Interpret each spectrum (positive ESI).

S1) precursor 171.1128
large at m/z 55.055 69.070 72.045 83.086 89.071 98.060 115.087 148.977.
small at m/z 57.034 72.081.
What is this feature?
Ion C8H15N2O2+, likely [M+H]+ of C8H14N2O2; structure open. (p = 0.81) The spectrum may be mixed. Retention time: 2.5 min. CE 30.
Peak formulas, by exact mass: 115.087: C5H11N2O+; 98.060: C5H8NO+; 89.071: C3H9N2O+; 83.086: C6H11+; 72.081: C4H10N+; 72.045: C3H6NO+; 69.070: C5H9+; 57.034: C3H5O+; 55.055: C4H7+

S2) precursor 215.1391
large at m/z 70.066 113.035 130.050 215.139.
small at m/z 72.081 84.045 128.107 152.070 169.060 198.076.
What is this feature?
Tentatively H-Pro-Val-OH, CC(C)C(NC(=O)C1CCCN1)C(=O)O or a related isomer (C10H18N2O3, [M+H]+). Class: Carboxylic acids and derivatives. (p = 0.55). Retention time: 1.7 min. CE 30.
Peak formulas, by exact mass: 215.139: C10H19N2O3+ (precursor); 152.070: C8H10NO2+; 130.050: C5H8NO3+; 128.107: C7H14NO+; 113.035: C4H5N2O2+; 84.045: C4H6NO+; 72.081: C4H10N+; 70.066: C4H8N+
Chance of each structure for C10H18N2O3 [M+H]+: H-Pro-Val-OH, CC(C)C(NC(=O)C1CCCN1)C(=O)O: 0.55; other: 0.45

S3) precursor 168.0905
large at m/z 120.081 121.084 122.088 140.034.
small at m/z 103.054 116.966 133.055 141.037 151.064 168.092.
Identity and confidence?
Fragments with one fitting formula: 120.081 C8H10N+. The spectrum may be mixed. Retention time: 2.5 min. CE 30.

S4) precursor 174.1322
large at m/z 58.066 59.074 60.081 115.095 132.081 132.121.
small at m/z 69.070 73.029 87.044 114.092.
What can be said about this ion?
Fragments with one fitting formula: 69.070 C5H9+, 60.081 C3H10N+, 58.066 C3H8N+. The spectrum may be mixed. Retention time: 2.1 min. CE 30.

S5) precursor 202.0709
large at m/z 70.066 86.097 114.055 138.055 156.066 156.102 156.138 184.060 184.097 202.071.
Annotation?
Ion C8H12NO5+, likely [M+H]+ of C8H11NO5; structure open. (p = 0.88). Retention time: 2.4 min. CE 30.
Peak formulas, by exact mass: 202.071: C8H12NO5+ (precursor); 184.060: C8H10NO4+; 156.066: C7H10NO3+; 138.055: C7H8NO2+; 114.055: C5H8NO2+; 86.097: C5H12N+; 70.066: C4H8N+
Chance of each structure for C8H11NO5 [M+H]+: 1-(2-carboxyacetyl)pyrrolidine-2-carboxylic acid, O=C(O)CC(=O)N1CCCC1C(=O)O: 0.39; other: 0.61

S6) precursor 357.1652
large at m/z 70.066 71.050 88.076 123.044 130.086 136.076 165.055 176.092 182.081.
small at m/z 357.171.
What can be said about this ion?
Tentative composition C16H25N2O7+. This ion alone may not settle the call. (p = 0.73). Retention time: 1.4 min. CE 30.
Peak formulas, by exact mass: 182.081: C9H12NO3+; 176.092: C7H14NO4+; 165.055: C9H9O3+; 136.076: C8H10NO+; 130.086: C6H12NO2+; 123.044: C7H7O2+; 88.076: C4H10NO+; 71.050: C4H7O+; 70.066: C4H8N+

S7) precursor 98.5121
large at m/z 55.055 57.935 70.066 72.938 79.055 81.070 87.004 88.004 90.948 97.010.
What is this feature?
Not annotated. Retention time: 2.0 min. CE 30.

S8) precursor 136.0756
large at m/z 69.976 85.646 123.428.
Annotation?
Ion formula C8H10NO+; adduct and structure open. May be an in-source fragment. Some main peaks are unassigned, so the spectrum may be mixed. The spectrum may be mixed. Retention time: 1.6 min. CE 30.

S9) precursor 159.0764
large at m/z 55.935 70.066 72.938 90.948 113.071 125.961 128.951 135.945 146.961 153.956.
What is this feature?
Likely inorganic or metal-containing ion. (p = 0.80) The spectrum may be mixed. Retention time: 2.4 min. CE 30.

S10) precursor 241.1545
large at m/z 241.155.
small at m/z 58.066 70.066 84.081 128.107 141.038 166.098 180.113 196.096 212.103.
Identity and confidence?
Ion formula C12H21N2O3+; adduct and structure open. This scan alone may not settle the call. (p = 0.97). Retention time: 1.6 min. CE 30.
Peak formulas, by exact mass: 241.155: C12H21N2O3+ (precursor); 166.098: C10H14O2+•; 128.107: C7H14NO+; 84.081: C5H10N+; 70.066: C4H8N+; 58.066: C3H8N+

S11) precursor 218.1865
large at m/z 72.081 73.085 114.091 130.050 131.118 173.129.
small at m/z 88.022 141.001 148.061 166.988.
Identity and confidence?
Mass differences fit C2H7N to 173.129. Fragments with one fitting formula: 173.129 C8H17N2O2+, 131.118 C6H15N2O+, 114.091 C6H12NO+, 72.081 C4H10N+. Retention time: 2.3 min. CE 30.

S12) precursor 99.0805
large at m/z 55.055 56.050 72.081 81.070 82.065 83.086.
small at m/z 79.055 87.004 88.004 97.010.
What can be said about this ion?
Ion formula C6H11O+; adduct and structure open. Some main peaks are unassigned, so the spectrum may be mixed. The spectrum may be mixed. Retention time: 2.2 min. CE 30.

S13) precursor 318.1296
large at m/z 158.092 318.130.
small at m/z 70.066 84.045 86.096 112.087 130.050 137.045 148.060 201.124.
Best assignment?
Tentative composition C12H20N3O7+. This spectrum alone may not be enough to confirm it. (p = 0.67). Retention time: 1.4 min. CE 30.
Peak formulas, by exact mass: 318.130: C12H20N3O7+ (precursor); 201.124: C9H17N2O3+; 158.092: C6H12N3O2+; 130.050: C5H8NO3+; 112.087: C5H10N3+; 86.096: C5H12N+; 70.066: C4H8N+
Chance of each structure for C12H19N3O7 [M+H]+: O=C(O)CCC(NC(=O)CNC(=O)C1CC(O)CN1)C(=O)O (in silico): 0.10; NCC(=O)N1CC(O)CC1C(=O)NC(CCC(=O)O)C(=O)O: 0.03; other: 0.87

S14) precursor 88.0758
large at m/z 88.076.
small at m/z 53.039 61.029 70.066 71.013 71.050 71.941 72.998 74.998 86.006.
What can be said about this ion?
Ion C4H10NO+, likely [M+H]+ of C4H9NO; structure open. (p = 0.90). Retention time: 2.3 min. CE 30.
Peak formulas, by exact mass: 88.076: C4H10NO+ (precursor); 71.050: C4H7O+; 70.066: C4H8N+; 53.039: C4H5+

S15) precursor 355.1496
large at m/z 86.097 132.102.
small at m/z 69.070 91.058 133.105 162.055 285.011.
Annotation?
Tentative composition C16H23N2O7+. (p = 0.52). Retention time: 1.5 min. CE 30.
Peak formulas, by exact mass: 162.055: C9H8NO2+; 132.102: C6H14NO2+; 86.097: C5H12N+

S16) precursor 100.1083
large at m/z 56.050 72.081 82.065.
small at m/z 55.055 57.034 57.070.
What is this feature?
No confident match or formula. The spectrum may be mixed. Retention time: 2.5 min. CE 30.

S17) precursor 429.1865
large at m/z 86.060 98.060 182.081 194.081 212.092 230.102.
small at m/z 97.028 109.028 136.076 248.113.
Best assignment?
Candidate ion formulas, none certain: C19H29N2O9+, score 0.59. If C19H29N2O9+: peaks explained: 248.113 C10H18NO6+, 230.102 C10H16NO5+, 212.092 C10H14NO4+, 194.081 C10H12NO3+, 182.081 C9H12NO3+, 136.076 C8H10NO+, 109.028 C6H5O2+, 98.060 C5H8NO+, 97.028 C5H5O2+, 86.060 C4H8NO+. Retention time: 1.4 min. CE 30.

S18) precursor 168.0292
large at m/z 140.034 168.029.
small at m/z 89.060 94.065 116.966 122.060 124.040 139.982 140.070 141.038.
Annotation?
Mass differences fit CO to 140.034. Candidate ion formulas, none certain: C7H6NO4+, score 0.90. If C7H6NO4+: main product ions: 140.034 C6H6NO3+, 124.040 C6H6NO2+. Retention time: 2.1 min. CE 30.

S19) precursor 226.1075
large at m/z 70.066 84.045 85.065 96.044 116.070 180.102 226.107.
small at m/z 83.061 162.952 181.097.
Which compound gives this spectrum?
Ion C11H16NO4+, likely [M+H]+ of C11H15NO4; structure open. (p = 0.70). Retention time: 1.3 min. CE 30.
Peak formulas, by exact mass: 226.107: C11H16NO4+ (precursor); 180.102: C10H14NO2+; 116.070: C5H10NO2+; 96.044: C5H6NO+; 85.065: C5H9O+; 84.045: C4H6NO+; 70.066: C4H8N+

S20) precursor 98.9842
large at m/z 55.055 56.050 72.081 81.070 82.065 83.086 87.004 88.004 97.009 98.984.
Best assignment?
Tentative composition C2H4KO2+. May be an in-source fragment. Some main peaks are unassigned, so the spectrum may be mixed. The spectrum may be mixed. Retention time: 2.1 min. CE 30.

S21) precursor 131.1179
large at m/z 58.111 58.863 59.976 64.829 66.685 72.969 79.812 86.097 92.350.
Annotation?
Ion C6H15N2O+, likely [M+H]+ of C6H14N2O; structure open. Some main peaks are unassigned, so the spectrum may be mixed. The spectrum may be mixed. Retention time: 2.0 min. CE 30.

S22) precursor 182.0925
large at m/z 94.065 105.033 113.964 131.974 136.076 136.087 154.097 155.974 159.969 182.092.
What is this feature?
Tentative composition C8H12N3O2+. Retention time: 2.2 min. CE 30.

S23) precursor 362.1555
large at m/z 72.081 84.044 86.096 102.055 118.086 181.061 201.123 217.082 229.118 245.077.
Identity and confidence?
Tentatively Glu-Asp-Val, CC(C)C(NC(=O)C(CC(=O)O)NC(=O)C(N)CCC(=O)O)C(=O)O or a related isomer (C14H23N3O8, [M+H]+). (p = 0.52). Retention time: 2.4 min. CE 30.
Peak formulas, by exact mass: 245.077: C9H13N2O6+; 229.118: C10H17N2O4+; 217.082: C8H13N2O5+; 201.123: C9H17N2O3+; 181.061: C8H9N2O3+; 118.086: C5H12NO2+; 102.055: C4H8NO2+; 86.096: C5H12N+; 84.044: C4H6NO+; 72.081: C4H10N+
Chance of each structure for C14H23N3O8 [M+H]+: Glu-Asp-Val, CC(C)C(NC(=O)C(CC(=O)O)NC(=O)C(N)CCC(=O)O)C(=O)O: 0.28; Asp-Glu-Val, CC(C)C(NC(=O)C(CCC(=O)O)NC(=O)C(N)CC(=O)O)C(=O)O: 0.05; other: 0.67

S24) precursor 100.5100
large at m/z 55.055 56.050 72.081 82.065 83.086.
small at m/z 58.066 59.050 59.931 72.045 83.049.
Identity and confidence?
No annotation. The spectrum may be mixed. Retention time: 1.9 min. CE 30.

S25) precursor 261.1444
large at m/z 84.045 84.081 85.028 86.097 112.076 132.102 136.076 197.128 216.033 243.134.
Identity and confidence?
Ion C11H21N2O5+, likely [M+H]+ of C11H20N2O5; structure open. Class: Carboxylic acids and derivatives. (p = 0.99). Retention time: 1.5 min. CE 30.
Peak formulas, by exact mass: 243.134: C11H19N2O4+; 197.128: C10H17N2O2+; 136.076: C8H10NO+; 132.102: C6H14NO2+; 112.076: C6H10NO+; 86.097: C5H12N+; 85.028: C4H5O2+; 84.081: C5H10N+; 84.045: C4H6NO+
Chance of each structure for C11H20N2O5 [M+H]+: glutamylisoleucine, CCC(C)C(NC(=O)C(N)CCC(=O)O)C(=O)O: 0.15; other: 0.85

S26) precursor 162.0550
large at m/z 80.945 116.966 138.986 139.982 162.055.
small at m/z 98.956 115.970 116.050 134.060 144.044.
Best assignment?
Ion formula C9H8NO2+; adduct and structure open. May be an in-source fragment. Some main peaks are unassigned, so the spectrum may be mixed. Retention time: 2.5 min. CE 30.

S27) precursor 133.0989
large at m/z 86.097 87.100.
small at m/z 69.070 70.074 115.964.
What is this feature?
Fragments with one fitting formula: 86.097 C5H12N+, 69.070 C5H9+. The spectrum may be mixed. Retention time: 1.5 min. CE 30.

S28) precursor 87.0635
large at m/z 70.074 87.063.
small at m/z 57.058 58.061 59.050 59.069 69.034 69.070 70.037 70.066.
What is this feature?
Ion formula C4H8NO+; adduct and structure open. The selected precursor is its M+1 isotope peak. The spectrum may be mixed. Retention time: 1.5 min. CE 30.

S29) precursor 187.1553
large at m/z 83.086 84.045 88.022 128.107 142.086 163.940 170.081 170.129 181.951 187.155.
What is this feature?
Ion formula C8H19N4O+; adduct and structure open. The spectrum may be mixed. Retention time: 1.7 min. CE 30.

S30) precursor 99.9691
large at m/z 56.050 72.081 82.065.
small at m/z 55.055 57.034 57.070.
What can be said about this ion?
Unknown. The spectrum may be mixed. Retention time: 2.5 min. CE 30.

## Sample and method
MS platform: Thermo Scientific Q Exactive Plus
